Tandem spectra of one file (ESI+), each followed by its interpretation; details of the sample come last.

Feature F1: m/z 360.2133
mz:129.102; intensity:324
mz:130.050; intensity:28
mz:130.086; intensity:24
mz:130.106; intensity:31
mz:147.113; intensity:52; annotation:C6H15N2O2+
mz:148.061; intensity:133; annotation:C5H10NO4+
mz:183.149; intensity:35
mz:185.165; intensity:1000; annotation:C10H21N2O+
mz:186.168; intensity:66
mz:213.160; intensity:274; annotation:C11H21N2O2+
mz:214.164; intensity:21
mz:216.123; intensity:20
mz:228.171; intensity:39
mz:246.182; intensity:63; annotation:C11H24N3O3+
mz:247.129; intensity:144; annotation:C10H19N2O5+
mz:261.145; intensity:45; annotation:C11H21N2O5+ (C5H9NO lost)
mz:293.150; intensity:23
mz:341.171; intensity:21
mz:360.214; intensity:30; annotation:precursor
ID: Ion C16H30N3O6+, likely [M+H]+ of C16H29N3O6; structure open. tR 38 s.
Ranked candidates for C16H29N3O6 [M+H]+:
- Leu-Val-Glu, CC(C)CC(N)C(=O)NC(C(=O)NC(CCC(=O)O)C(=O)O)C(C)C, p=0.07
- Ile-Val-Glu, CCC(C)C(N)C(=O)NC(C(=O)NC(CCC(=O)O)C(=O)O)C(C)C, p=0.05
- other, p=0.88

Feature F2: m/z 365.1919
mz:122.060; intensity:29
mz:132.102; intensity:42; annotation:C6H14NO2+
mz:154.086; intensity:38
mz:203.139; intensity:97; annotation:C9H19N2O3+
mz:210.113; intensity:87
mz:229.155; intensity:21
mz:234.040; intensity:24
mz:235.144; intensity:71; annotation:C13H19N2O2+
mz:249.098; intensity:27
mz:263.139; intensity:26
mz:281.150; intensity:1000; annotation:C14H21N2O4+ (CH8O4 lost)
mz:282.153; intensity:87
mz:293.150; intensity:31
mz:311.160; intensity:162; annotation:C15H23N2O5+ (3 H2O lost)
mz:329.171; intensity:128; annotation:C15H25N2O6+ (2 H2O lost)
mz:347.182; intensity:33
ID: Ion C15H29N2O8+, likely [M+H]+ of C15H28N2O8; structure open. tR 38 s.

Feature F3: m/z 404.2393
mz:110.060; intensity:30
mz:110.071; intensity:25
mz:129.102; intensity:59
mz:132.102; intensity:45; annotation:C6H14NO2+
mz:148.061; intensity:31
mz:175.119; intensity:38
mz:195.149; intensity:203; annotation:C11H19N2O+
mz:197.129; intensity:26
mz:223.144; intensity:444; annotation:C12H19N2O2+
mz:224.148; intensity:31
mz:225.124; intensity:36
mz:225.160; intensity:79; annotation:C12H21N2O2+
mz:242.187; intensity:105; annotation:C12H24N3O2+
mz:243.134; intensity:55; annotation:C11H19N2O4+
mz:254.187; intensity:88; annotation:C13H24N3O2+
mz:283.127; intensity:29
mz:290.146; intensity:32
mz:320.197; intensity:1000; annotation:C17H26N3O3+ (CH8O4 lost)
mz:321.145; intensity:32
mz:321.201; intensity:98
mz:332.197; intensity:97; annotation:C18H26N3O3+ (H8O4 lost)
mz:339.156; intensity:70
mz:350.208; intensity:282; annotation:C18H28N3O4+ (3 H2O lost)
mz:351.211; intensity:37
mz:368.218; intensity:151; annotation:C18H30N3O5+ (2 H2O lost)
mz:369.166; intensity:26
mz:386.229; intensity:146; annotation:C18H32N3O6+ (H2O lost)
mz:404.239; intensity:121; annotation:precursor
ID: Ion C18H34N3O7+, likely [M+H]+ of C18H33N3O7; structure open. tR 39 s.

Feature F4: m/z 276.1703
mz:120.081; intensity:56
mz:127.039; intensity:38
mz:129.102; intensity:98
mz:132.066; intensity:31
mz:132.102; intensity:117; annotation:C6H14NO2+
mz:136.076; intensity:36
mz:138.055; intensity:55; annotation:C7H8NO2+
mz:144.102; intensity:34
mz:173.129; intensity:102; annotation:C8H17N2O2+
mz:175.087; intensity:50; annotation:C10H11N2O+
mz:184.061; intensity:29
mz:186.076; intensity:25
mz:203.082; intensity:38
mz:210.113; intensity:20
mz:212.128; intensity:51
mz:230.139; intensity:251
mz:231.150; intensity:97; annotation:C14H19N2O+ (CH3NO lost)
mz:235.108; intensity:35
mz:248.150; intensity:45
mz:258.134; intensity:236
mz:259.144; intensity:1000; annotation:C15H19N2O2+ (NH3 lost)
mz:260.148; intensity:90
mz:276.171; intensity:608; annotation:precursor
ID: Tentative composition C15H22N3O2+. A better scan would help confirm this. tR 40 s.
Ranked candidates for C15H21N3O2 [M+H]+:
- 3-(4-aminobutyl)-6-benzylpiperazine-2,5-dione, NCCCCC1NC(=O)C(Cc2ccccc2)NC1=O, p=0.32
- other, p=0.68

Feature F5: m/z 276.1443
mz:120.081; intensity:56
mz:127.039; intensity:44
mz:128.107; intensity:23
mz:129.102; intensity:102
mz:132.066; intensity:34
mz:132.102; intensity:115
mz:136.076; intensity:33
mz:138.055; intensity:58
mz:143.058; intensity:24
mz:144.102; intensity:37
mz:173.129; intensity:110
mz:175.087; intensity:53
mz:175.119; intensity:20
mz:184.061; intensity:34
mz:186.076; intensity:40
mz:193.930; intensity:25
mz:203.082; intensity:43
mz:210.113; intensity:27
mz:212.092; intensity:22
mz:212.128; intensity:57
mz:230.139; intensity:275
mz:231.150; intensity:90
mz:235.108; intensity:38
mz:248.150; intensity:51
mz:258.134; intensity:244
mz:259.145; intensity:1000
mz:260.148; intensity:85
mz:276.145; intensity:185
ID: Tentative composition C12H22NO6+. A better scan would help confirm this. tR 41 s.

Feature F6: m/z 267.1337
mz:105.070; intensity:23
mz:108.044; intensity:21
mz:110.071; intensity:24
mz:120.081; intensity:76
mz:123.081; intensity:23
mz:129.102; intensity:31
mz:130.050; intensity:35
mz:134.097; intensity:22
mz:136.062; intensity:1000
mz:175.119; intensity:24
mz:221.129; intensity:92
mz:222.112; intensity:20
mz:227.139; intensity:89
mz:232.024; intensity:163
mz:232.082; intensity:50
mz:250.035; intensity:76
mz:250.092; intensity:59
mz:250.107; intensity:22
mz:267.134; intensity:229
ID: Composition C13H19N2O4+; not identified further. A better scan would help confirm this. tR 42 s.

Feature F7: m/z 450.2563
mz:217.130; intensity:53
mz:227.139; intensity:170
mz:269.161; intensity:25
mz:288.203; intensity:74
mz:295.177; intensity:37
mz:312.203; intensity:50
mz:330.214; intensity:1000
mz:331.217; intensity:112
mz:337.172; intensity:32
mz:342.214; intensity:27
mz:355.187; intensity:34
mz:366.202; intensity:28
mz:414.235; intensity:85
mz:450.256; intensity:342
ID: No confident match or formula. tR 43 s.

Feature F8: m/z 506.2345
mz:116.071; intensity:53; annotation:C5H10NO2+
mz:136.076; intensity:61; annotation:C8H10NO+
mz:178.087; intensity:47; annotation:C10H12NO2+
mz:196.097; intensity:47; annotation:C10H14NO3+
mz:209.129; intensity:60; annotation:C11H17N2O2+
mz:219.134; intensity:70; annotation:C9H19N2O4+
mz:227.103; intensity:102; annotation:C10H15N2O4+
mz:229.155; intensity:990; annotation:C11H21N2O3+
mz:230.159; intensity:77
mz:232.118; intensity:50; annotation:C10H18NO5+
mz:260.092; intensity:58; annotation:C14H14NO4+
mz:279.134; intensity:64; annotation:C14H19N2O4+
mz:307.129; intensity:56
mz:317.114; intensity:146
mz:325.140; intensity:94; annotation:C15H21N2O6+
mz:344.182; intensity:156; annotation:C15H26N3O6+
mz:353.135; intensity:53
mz:422.193; intensity:787; annotation:C20H28N3O7+ (CH8O4 lost)
mz:423.156; intensity:243
mz:423.196; intensity:84
mz:434.193; intensity:204; annotation:C21H28N3O7+ (H8O4 lost)
mz:452.203; intensity:243; annotation:C21H30N3O8+ (3 H2O lost)
mz:453.167; intensity:54
mz:470.214; intensity:1000; annotation:C21H32N3O9+ (2 H2O lost)
mz:471.177; intensity:87
mz:471.217; intensity:145
mz:488.225; intensity:66; annotation:C21H34N3O10+ (H2O lost)
mz:506.237; intensity:172; annotation:precursor
ID: Ion C21H36N3O11+, likely [M+H]+ of C21H35N3O11; structure open. tR 43 s.

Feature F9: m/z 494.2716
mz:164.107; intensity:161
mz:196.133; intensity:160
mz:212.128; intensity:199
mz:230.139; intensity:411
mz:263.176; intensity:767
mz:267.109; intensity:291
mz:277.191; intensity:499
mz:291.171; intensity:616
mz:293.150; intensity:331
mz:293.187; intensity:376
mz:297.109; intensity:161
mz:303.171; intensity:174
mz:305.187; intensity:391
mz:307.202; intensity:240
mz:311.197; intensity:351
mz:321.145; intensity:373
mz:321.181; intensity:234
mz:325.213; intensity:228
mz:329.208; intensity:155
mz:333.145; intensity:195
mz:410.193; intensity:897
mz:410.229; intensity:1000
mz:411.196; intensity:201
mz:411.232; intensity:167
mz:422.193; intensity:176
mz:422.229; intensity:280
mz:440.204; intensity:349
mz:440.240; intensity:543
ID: Mass differences fit 3 H2O to 440.240. Low-mass fragments fit 164.107 C10H14NO+. tR 43 s.

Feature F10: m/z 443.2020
mz:110.072; intensity:41
mz:129.102; intensity:41
mz:136.076; intensity:29
mz:150.092; intensity:62; annotation:C9H12NO+
mz:156.077; intensity:96
mz:169.134; intensity:20
mz:182.082; intensity:33
mz:182.118; intensity:27
mz:196.097; intensity:35
mz:215.139; intensity:121; annotation:C10H19N2O3+
mz:216.124; intensity:32
mz:225.123; intensity:26
mz:229.155; intensity:176; annotation:C11H21N2O3+
mz:245.114; intensity:101; annotation:C10H17N2O5+
mz:246.117; intensity:81
mz:247.118; intensity:24
mz:260.092; intensity:120
mz:281.150; intensity:61; annotation:C14H21N2O4+
mz:313.155; intensity:26
mz:359.124; intensity:41; annotation:C18H19N2O6+ (C2H12O3 lost)
mz:359.161; intensity:1000; annotation:C19H23N2O5+ (CH8O4 lost)
mz:360.164; intensity:149
mz:389.171; intensity:127; annotation:C20H25N2O6+ (3 H2O lost)
mz:390.174; intensity:22
mz:406.170; intensity:66
mz:407.182; intensity:161; annotation:C20H27N2O7+ (2 H2O lost)
mz:425.194; intensity:39
ID: Tentative composition C20H31N2O9+. tR 44 s.

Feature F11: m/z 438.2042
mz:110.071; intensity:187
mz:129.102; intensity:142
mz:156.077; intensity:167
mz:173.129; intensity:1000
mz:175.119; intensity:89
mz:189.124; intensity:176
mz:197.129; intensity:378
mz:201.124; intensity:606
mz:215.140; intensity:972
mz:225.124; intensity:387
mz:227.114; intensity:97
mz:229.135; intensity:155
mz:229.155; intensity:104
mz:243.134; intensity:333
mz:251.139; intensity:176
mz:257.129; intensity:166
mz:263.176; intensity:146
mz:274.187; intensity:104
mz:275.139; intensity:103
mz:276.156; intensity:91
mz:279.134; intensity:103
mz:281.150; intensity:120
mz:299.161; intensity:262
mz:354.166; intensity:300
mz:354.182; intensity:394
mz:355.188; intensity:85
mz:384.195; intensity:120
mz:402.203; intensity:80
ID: Low-mass fragments fit 173.129 C8H17N2O2+, 156.077 C6H10N3O2+, 110.071 C5H8N3+. tR 45 s.

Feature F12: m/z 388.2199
mz:102.055; intensity:48; annotation:C4H8NO2+
mz:110.071; intensity:51; annotation:C5H8N3+
mz:128.082; intensity:30
mz:129.102; intensity:76
mz:130.050; intensity:65; annotation:C5H8NO3+
mz:148.061; intensity:33
mz:156.077; intensity:42; annotation:C6H10N3O2+
mz:157.109; intensity:31
mz:158.093; intensity:59; annotation:C6H12N3O2+
mz:175.119; intensity:335; annotation:C6H15N4O2+
mz:186.076; intensity:37
mz:186.113; intensity:36
mz:187.108; intensity:107; annotation:C8H15N2O3+
mz:200.103; intensity:37
mz:214.108; intensity:33
mz:215.139; intensity:29
mz:257.161; intensity:57; annotation:C11H21N4O3+
mz:272.173; intensity:29
mz:273.176; intensity:62
mz:274.188; intensity:1000; annotation:C11H24N5O3+
mz:274.213; intensity:32
mz:275.192; intensity:79
mz:276.167; intensity:50; annotation:C10H22N5O4+
mz:315.119; intensity:55
mz:325.103; intensity:32
mz:370.245; intensity:30
mz:371.145; intensity:37
mz:388.220; intensity:337; annotation:precursor
ID: Ion C16H30N5O6+, likely [M+H]+ of C16H29N5O6; structure open. A better scan would help confirm this. tR 45 s.

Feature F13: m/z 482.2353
mz:102.055; intensity:50; annotation:C4H8NO2+
mz:110.071; intensity:36
mz:120.066; intensity:84
mz:128.107; intensity:46; annotation:C7H14NO+
mz:156.077; intensity:42; annotation:C6H10N3O2+
mz:173.129; intensity:632; annotation:C8H17N2O2+
mz:174.132; intensity:31
mz:197.129; intensity:192; annotation:C10H17N2O2+
mz:201.124; intensity:424; annotation:C9H17N2O3+
mz:204.087; intensity:34
mz:210.092; intensity:31
mz:215.139; intensity:1000; annotation:C10H19N2O3+
mz:216.143; intensity:50
mz:225.124; intensity:145; annotation:C11H17N2O3+
mz:229.155; intensity:59; annotation:C11H21N2O3+
mz:233.150; intensity:73; annotation:C10H21N2O4+
mz:243.134; intensity:327; annotation:C11H19N2O4+
mz:251.139; intensity:132; annotation:C13H19N2O3+
mz:253.152; intensity:31
mz:258.113; intensity:41; annotation:C15H16NO3+
mz:268.140; intensity:36
mz:279.134; intensity:111
mz:281.150; intensity:101
mz:299.161; intensity:290; annotation:C14H23N2O5+
mz:302.171; intensity:78; annotation:C13H24N3O5+
mz:317.171; intensity:51; annotation:C14H25N2O6+
mz:326.172; intensity:69
mz:398.194; intensity:68; annotation:C18H28N3O7+ (CH8O4 lost)
ID: Tentative composition C19H36N3O11+. tR 48 s.

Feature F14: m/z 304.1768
mz:187.144; intensity:55; annotation:C9H19N2O2+
mz:211.108; intensity:29
mz:216.150; intensity:13
mz:217.134; intensity:45; annotation:C13H17N2O+ (C2H5N3O lost)
mz:244.145; intensity:52; annotation:C14H18N3O+ (CH4N2O lost)
mz:245.129; intensity:555; annotation:C14H17N2O2+ (CH5N3 lost)
mz:246.132; intensity:47
mz:262.155; intensity:12
mz:287.151; intensity:175; annotation:C15H19N4O2+ (NH3 lost)
mz:288.154; intensity:18
mz:304.177; intensity:1000; annotation:precursor
ID: [M+H]+ of C15H21N5O2; a weak lead is N=C(N)NCCCC1NC(=O)C(Cc2ccccc2)NC1=O or something close to it. tR 53 s.
Ranked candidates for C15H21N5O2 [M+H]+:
- N=C(N)NCCCC1NC(=O)C(Cc2ccccc2)NC1=O, p=0.65
- other, p=0.35

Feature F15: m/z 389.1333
mz:102.055; intensity:30; annotation:C4H8NO2+
mz:110.071; intensity:31
mz:116.071; intensity:31; annotation:C5H10NO2+
mz:129.102; intensity:204
mz:130.050; intensity:34; annotation:C5H8NO3+
mz:143.032; intensity:33; annotation:C4H8NaO4+
mz:148.061; intensity:36; annotation:C5H10NO4+
mz:156.077; intensity:21
mz:175.119; intensity:59
mz:182.058; intensity:33; annotation:C10H9NNaO+
mz:187.108; intensity:31; annotation:C8H15N2O3+
mz:200.103; intensity:22
mz:202.069; intensity:55; annotation:C6H13NNaO5+
mz:210.053; intensity:65; annotation:C11H9NNaO2+
mz:215.139; intensity:33; annotation:C10H19N2O3+
mz:227.079; intensity:105; annotation:C11H12N2NaO2+
mz:240.134; intensity:20
mz:243.134; intensity:54; annotation:C11H19N2O4+
mz:269.090; intensity:235; annotation:C13H14N2NaO3+
mz:274.188; intensity:65
mz:276.168; intensity:66
mz:291.111; intensity:32
mz:309.121; intensity:56; annotation:C16H18N2NaO3+ (CH4O4 lost)
mz:327.133; intensity:31; annotation:C16H20N2NaO4+ (CH2O3 lost)
mz:345.142; intensity:23; annotation:C16H22N2NaO5+ (CO2 lost)
mz:353.112; intensity:30
mz:371.122; intensity:69; annotation:C17H20N2NaO6+ (H2O lost)
mz:389.133; intensity:1000; annotation:precursor
ID: Ion C17H22N2NaO7+, likely [M+Na]+ of C17H22N2O7; structure open. tR 53 s.
Ranked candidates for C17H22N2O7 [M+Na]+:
- O=CC(NC(Cc1c[nH]c2ccccc12)C(=O)O)C(O)C(O)C(O)CO (in silico), p=0.07
- O=C(O)C(CC1=C2C=CC=CC2N=C1)NCC1(O)OCC(O)C(O)C1O, p=0.06
- other, p=0.87

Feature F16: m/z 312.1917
mz:103.039; intensity:26
mz:104.053; intensity:35
mz:110.071; intensity:44; annotation:C5H8N3+
mz:116.071; intensity:249; annotation:C5H10NO2+
mz:120.081; intensity:23
mz:129.102; intensity:34
mz:136.076; intensity:105; annotation:C8H10NO+
mz:139.039; intensity:43; annotation:C7H7O3+
mz:146.097; intensity:65; annotation:C10H12N+
mz:150.059; intensity:20
mz:152.071; intensity:22
mz:156.077; intensity:55; annotation:C6H10N3O2+
mz:169.134; intensity:1000; annotation:C9H17N2O+
mz:170.137; intensity:63
mz:185.045; intensity:53
mz:192.089; intensity:42
mz:192.102; intensity:262; annotation:C11H14NO2+
mz:193.105; intensity:22
mz:197.129; intensity:598; annotation:C10H17N2O2+
mz:198.132; intensity:43
mz:215.139; intensity:46; annotation:C10H19N2O3+ (C5H7NO lost)
mz:248.128; intensity:24
mz:259.081; intensity:92
mz:266.139; intensity:141; annotation:C14H20NO4+ (CH6N2 lost)
mz:276.090; intensity:31
mz:294.061; intensity:24
mz:294.098; intensity:20
mz:312.193; intensity:39; annotation:precursor
ID: [M+H]+ of C15H25N3O4; a weak lead is Pro-Val-Pro, CC(C)C(NC(=O)C1CCCN1)C(=O)N1CCCC1C(=O)O or something close to it. tR 54 s.
Ranked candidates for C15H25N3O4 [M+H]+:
- Pro-Val-Pro, CC(C)C(NC(=O)C1CCCN1)C(=O)N1CCCC1C(=O)O, p=0.40
- Val-pro-pro, CC(C)C(N)C(=O)N1CCCC1C(=O)N1CCCC1C(=O)O, p=0.11
- other, p=0.49

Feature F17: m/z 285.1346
mz:105.070; intensity:16; annotation:C8H9+
mz:110.071; intensity:167; annotation:C5H8N3+
mz:116.071; intensity:49; annotation:C5H10NO2+
mz:120.081; intensity:80
mz:127.087; intensity:67; annotation:C6H11N2O+
mz:129.102; intensity:21
mz:134.097; intensity:27; annotation:C9H12N+
mz:143.118; intensity:23
mz:152.057; intensity:17
mz:155.082; intensity:60; annotation:C7H11N2O2+
mz:166.061; intensity:100; annotation:C7H8N3O2+
mz:169.134; intensity:29
mz:183.149; intensity:76
mz:197.128; intensity:27
mz:211.108; intensity:65
mz:211.144; intensity:20
mz:212.119; intensity:108; annotation:C13H14N3+ (C2H3NO2 lost)
mz:229.155; intensity:22
mz:239.149; intensity:20
mz:240.087; intensity:50
mz:240.113; intensity:21; annotation:C14H14N3O+ (CH3NO lost)
mz:244.951; intensity:30
mz:248.128; intensity:25
mz:257.140; intensity:141; annotation:C14H17N4O+ (CO lost)
mz:266.139; intensity:153
mz:267.143; intensity:42
mz:268.108; intensity:81; annotation:C15H14N3O2+ (NH3 lost)
mz:285.135; intensity:1000; annotation:precursor
ID: Tentative composition C15H17N4O2+. tR 54 s.
Ranked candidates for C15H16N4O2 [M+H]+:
- CYCLO(-HIS-PHE), O=C1NC(Cc2cnc[nH]2)C(=O)NC1Cc1ccccc1, p=0.34
- other, p=0.66

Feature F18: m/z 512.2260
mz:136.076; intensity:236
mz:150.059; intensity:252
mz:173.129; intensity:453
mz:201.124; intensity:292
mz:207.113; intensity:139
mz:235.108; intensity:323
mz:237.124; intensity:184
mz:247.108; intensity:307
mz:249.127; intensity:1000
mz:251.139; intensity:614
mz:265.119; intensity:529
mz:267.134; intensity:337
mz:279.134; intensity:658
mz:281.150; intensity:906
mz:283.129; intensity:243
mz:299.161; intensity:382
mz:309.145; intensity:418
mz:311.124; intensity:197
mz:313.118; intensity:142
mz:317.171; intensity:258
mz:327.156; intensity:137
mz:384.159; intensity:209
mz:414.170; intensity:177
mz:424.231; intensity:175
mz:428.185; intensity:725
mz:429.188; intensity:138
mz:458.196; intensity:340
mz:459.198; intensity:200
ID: Mass differences fit 3 H2O to 458.196. Low-mass fragments fit 173.129 C8H17N2O2+, 136.076 C8H10NO+. tR 54 s.

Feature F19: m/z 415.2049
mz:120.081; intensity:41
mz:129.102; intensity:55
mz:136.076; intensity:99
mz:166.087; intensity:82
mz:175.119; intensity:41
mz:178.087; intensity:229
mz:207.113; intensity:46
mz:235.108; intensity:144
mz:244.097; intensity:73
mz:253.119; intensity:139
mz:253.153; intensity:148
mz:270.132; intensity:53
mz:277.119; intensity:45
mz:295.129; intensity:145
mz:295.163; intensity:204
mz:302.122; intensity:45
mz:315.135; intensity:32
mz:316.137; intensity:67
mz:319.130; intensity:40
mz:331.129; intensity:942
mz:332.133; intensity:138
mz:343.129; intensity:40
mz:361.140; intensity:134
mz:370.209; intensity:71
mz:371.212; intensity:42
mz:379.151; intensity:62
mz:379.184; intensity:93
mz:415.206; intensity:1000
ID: Tentative composition C17H32N2NaO8+. A better scan would help confirm this. tR 55 s.

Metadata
Acquired on: Q Exactive
Run type: medium control
Method: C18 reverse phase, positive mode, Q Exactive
Extract: methanol-water (1:1)
Project: Populus trees 153 microbial isolates
Keywords: Populus tree, Plant-microbiome
